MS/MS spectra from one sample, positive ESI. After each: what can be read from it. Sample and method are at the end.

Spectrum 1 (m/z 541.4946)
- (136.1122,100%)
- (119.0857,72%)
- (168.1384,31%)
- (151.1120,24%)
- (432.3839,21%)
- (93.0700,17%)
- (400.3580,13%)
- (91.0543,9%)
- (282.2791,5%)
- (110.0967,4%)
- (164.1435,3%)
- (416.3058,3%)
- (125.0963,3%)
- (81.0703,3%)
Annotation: Candidate ion formulas, none certain: C32H65N2O4+ 0.75. Assuming C32H65N2O4+: fragments: 282.2791 C18H36NO+, 168.1384 C10H18NO+, 151.1120 C10H15O+, 136.1122 C9H14N+, 119.0857 C9H11+, 93.0700 C7H9+, 91.0543 C7H7+. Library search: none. Elutes at 12.3 min.

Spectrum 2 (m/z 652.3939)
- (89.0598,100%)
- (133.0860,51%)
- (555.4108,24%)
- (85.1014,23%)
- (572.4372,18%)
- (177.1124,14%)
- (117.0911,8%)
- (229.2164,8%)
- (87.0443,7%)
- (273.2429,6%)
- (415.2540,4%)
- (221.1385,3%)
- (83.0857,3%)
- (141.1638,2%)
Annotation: Precursor loses SO3 to 572.4372. By mass alone: 117.0911 C6H13O2+, 89.0598 C4H9O2+, 87.0443 C4H7O2+, 85.1014 C6H13+. Possible markers: 89.0598 (polyethylene glycol unit). No confident formula. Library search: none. Elutes at 11.9 min.

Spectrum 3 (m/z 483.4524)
- (151.1119,100%) (C10H15O+)
- (133.1013,98%)
- (93.0700,87%) (C7H9+)
- (256.2636,59%) (C16H34NO+)
- (168.1385,18%) (C10H18NO+)
- (406.3680,8%) (C26H48NO2+ loss of C3H11NO)
- (150.1279,7%) (C10H16N+)
- (87.0442,6%) (C4H7O2+)
- (89.0597,5%)
- (154.1229,5%) (C9H16NO+)
- (110.0966,5%) (C7H12N+)
- (284.2959,4%) (C18H38NO+)
- (91.0545,4%) (C7H7+)
- (105.0704,4%)
Annotation: Best ion formula, uncertain: C29H59N2O3+. This ion alone may not settle the call. (p = 0.74). Elutes at 11.8 min.

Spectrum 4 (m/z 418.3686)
- (154.1228,100%) (C9H16NO+)
- (93.0700,37%) (C7H9+)
- (136.1122,36%) (C9H14N+)
- (119.0856,34%) (C9H11+)
- (418.3680,27%) (precursor)
- (137.0961,26%) (C9H13O+)
- (95.0857,17%) (C7H11+)
- (91.0543,15%) (C7H7+)
- (201.1123,14%)
- (109.1013,10%) (C8H13+)
- (282.2797,10%) (C18H36NO+)
- (129.0547,8%)
- (111.0443,8%) (C6H7O2+)
- (110.0968,7%) (C7H12N+)
Annotation: Best ion formula, uncertain: C27H48NO2+. (p = 0.60). Elutes at 12.3 min.

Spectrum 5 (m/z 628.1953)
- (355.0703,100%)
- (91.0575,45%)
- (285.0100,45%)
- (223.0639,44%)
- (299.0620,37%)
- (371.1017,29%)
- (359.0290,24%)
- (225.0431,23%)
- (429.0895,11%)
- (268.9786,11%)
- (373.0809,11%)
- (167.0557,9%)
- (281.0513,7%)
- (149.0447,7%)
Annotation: Likely siloxane background ion. (p = 0.95). Elutes at 11.7 min.

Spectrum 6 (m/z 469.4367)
- (256.2638,100%) (C16H34NO+)
- (154.1228,91%) (C9H16NO+)
- (119.0855,47%) (C9H11+)
- (137.0963,36%) (C9H13O+)
- (93.0700,31%) (C7H9+)
- (95.0856,29%) (C7H11+)
- (136.1123,29%) (C9H14N+)
- (89.0598,21%)
- (109.1011,12%) (C8H13+)
- (392.3548,12%)
- (91.0543,11%) (C7H7+)
- (424.3359,8%)
- (133.0864,8%)
- (110.0965,8%) (C7H12N+)
Annotation: Best ion formula, uncertain: C28H57N2O3+. This ion alone may not settle the call. (p = 0.65). Elutes at 11.7 min.

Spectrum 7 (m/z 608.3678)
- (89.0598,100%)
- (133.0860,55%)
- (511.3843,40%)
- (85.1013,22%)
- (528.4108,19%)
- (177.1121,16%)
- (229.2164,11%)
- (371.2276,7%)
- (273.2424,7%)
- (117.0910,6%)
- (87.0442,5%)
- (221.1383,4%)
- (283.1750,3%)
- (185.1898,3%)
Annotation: Precursor loses SO3 to 528.4108. By mass alone: 117.0910 C6H13O2+, 89.0598 C4H9O2+, 85.1013 C6H13+. Possible markers: 89.0598 (polyethylene glycol unit). No confident formula. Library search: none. Elutes at 11.8 min.

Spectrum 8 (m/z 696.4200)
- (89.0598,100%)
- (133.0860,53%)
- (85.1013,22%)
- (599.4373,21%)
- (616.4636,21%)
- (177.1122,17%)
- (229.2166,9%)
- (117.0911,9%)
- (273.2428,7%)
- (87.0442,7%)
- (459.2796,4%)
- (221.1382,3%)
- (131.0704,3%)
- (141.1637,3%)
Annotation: Precursor loses SO3 to 616.4636. By mass alone: 117.0911 C6H13O2+, 89.0598 C4H9O2+, 87.0442 C4H7O2+, 85.1013 C6H13+. Possible markers: 89.0598 (polyethylene glycol unit). No confident formula. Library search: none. Elutes at 12.0 min.

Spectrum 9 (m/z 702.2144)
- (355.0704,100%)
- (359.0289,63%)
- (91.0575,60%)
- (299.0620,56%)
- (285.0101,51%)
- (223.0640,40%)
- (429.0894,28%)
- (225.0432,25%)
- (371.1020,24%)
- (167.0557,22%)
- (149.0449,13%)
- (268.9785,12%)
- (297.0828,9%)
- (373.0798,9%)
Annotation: Likely siloxane background ion. (p = 0.95). Elutes at 12.2 min.

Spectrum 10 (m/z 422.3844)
- (89.0598,100%)
- (195.1231,48%) (C8H19O5+)
- (133.0861,43%)
- (405.3578,35%) (C23H49O5+ loss of NH3)
- (85.1012,29%) (C6H13+)
- (95.0856,14%) (C7H11+)
- (158.1174,12%) (C8H16NO2+)
- (243.1745,11%)
- (97.1014,11%) (C7H13+)
- (377.2876,10%)
- (121.1013,10%) (C9H13+)
- (177.1119,7%)
- (139.1121,7%) (C9H15O+)
- (140.1075,7%)
Annotation: Tentatively 2-[2-[2-(2-pentadecoxyethoxy)ethoxy]ethoxy]ethanol, CCCCCCCCCCCCCCCOCCOCCOCCOCCO or a related isomer (C23H48O5, [M+NH4]+). Likely class: Organooxygen compounds. (p = 0.53). Elutes at 11.7 min.
Structure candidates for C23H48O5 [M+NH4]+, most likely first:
- 2-[2-[2-(2-pentadecoxyethoxy)ethoxy]ethoxy]ethanol, CCCCCCCCCCCCCCCOCCOCCOCCOCCO (53%)
- none of these (47%)

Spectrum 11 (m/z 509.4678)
- (133.1012,100%)
- (93.0700,99%) (C7H9+)
- (151.1118,93%) (C10H15O+)
- (282.2794,23%) (C18H36NO+)
- (168.1384,19%) (C10H18NO+)
- (150.1279,8%) (C10H16N+)
- (110.0965,8%) (C7H12N+)
- (432.3840,7%) (C28H50NO2+ loss of C3H11NO)
- (91.0543,7%) (C7H7+)
- (105.0699,6%) (C8H9+)
- (81.0700,4%) (C6H9+)
- (247.2421,4%)
- (125.0962,3%)
- (265.2528,3%)
Annotation: Best ion formula, uncertain: C31H61N2O3+. This ion alone may not settle the call. (p = 0.78). Elutes at 11.8 min.

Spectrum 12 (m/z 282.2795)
- (282.2793,100%) (precursor)
- (97.1012,49%) (C7H13+)
- (83.0857,47%) (C6H11+)
- (95.0856,43%) (C7H11+)
- (247.2425,43%) (C18H31+ loss of H2O + NH3)
- (265.2530,32%) (C18H33O+ loss of NH3)
- (81.0700,31%) (C6H9+)
- (135.1166,27%) (C10H15+)
- (121.1012,25%) (C9H13+)
- (87.0443,24%)
- (114.0918,24%) (C6H12NO+)
- (111.1169,22%) (C8H15+)
- (100.0757,20%) (C5H10NO+)
- (107.0857,19%) (C8H11+)
Annotation: Tentatively the lipid FA 18:1 amide (C18H35NO, [M+H]+). (p = 0.63). Elutes at 12.2 min.

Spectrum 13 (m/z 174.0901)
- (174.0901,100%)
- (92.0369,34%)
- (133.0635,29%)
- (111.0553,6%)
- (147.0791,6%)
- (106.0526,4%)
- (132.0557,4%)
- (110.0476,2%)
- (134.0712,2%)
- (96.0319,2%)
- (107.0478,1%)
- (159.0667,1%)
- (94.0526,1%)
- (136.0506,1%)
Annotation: Precursor loses HCN to 147.0791. By mass alone: 134.0712 C7H8N3+, 132.0557 C7H6N3+. No confident formula. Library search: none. Elutes at 12.1 min.

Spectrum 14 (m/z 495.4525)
- (154.1228,100%) (C9H16NO+)
- (119.0856,34%) (C9H11+)
- (93.0700,27%) (C7H9+)
- (282.2794,25%) (C18H36NO+)
- (137.0962,24%) (C9H13O+)
- (95.0856,22%) (C7H11+)
- (136.1122,20%) (C9H14N+)
- (109.1013,11%) (C8H13+)
- (418.3685,9%) (C27H48NO2+ loss of C3H11NO)
- (91.0543,8%) (C7H7+)
- (81.0701,4%) (C6H9+)
- (247.2421,4%) (C18H31+)
- (265.2526,4%) (C18H33O+)
- (110.0966,4%)
Annotation: Best ion formula, uncertain: C30H59N2O3+. This ion alone may not settle the call. (p = 0.66). Elutes at 11.8 min.

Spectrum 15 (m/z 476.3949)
- (111.1169,100%) (C8H15+)
- (119.0856,95%) (C9H11+)
- (137.0962,54%) (C9H13O+)
- (95.0856,35%) (C7H11+)
- (89.0598,31%)
- (93.0699,30%) (C7H9+)
- (265.2164,26%)
- (155.1067,24%) (C9H15O2+)
- (282.2429,19%)
- (109.1013,18%) (C8H13+)
- (136.1122,17%) (C9H14N+)
- (145.1226,15%) (C8H17O2+)
- (121.1013,15%) (C9H13+)
- (91.0540,9%) (C7H7+)
Annotation: Best ion formula, uncertain: C26H54NO6+. This ion alone may not settle the call. (p = 0.70). Elutes at 11.6 min.

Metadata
Source given for the study: environmental samples
Acquired on: Q Exactive
Preparation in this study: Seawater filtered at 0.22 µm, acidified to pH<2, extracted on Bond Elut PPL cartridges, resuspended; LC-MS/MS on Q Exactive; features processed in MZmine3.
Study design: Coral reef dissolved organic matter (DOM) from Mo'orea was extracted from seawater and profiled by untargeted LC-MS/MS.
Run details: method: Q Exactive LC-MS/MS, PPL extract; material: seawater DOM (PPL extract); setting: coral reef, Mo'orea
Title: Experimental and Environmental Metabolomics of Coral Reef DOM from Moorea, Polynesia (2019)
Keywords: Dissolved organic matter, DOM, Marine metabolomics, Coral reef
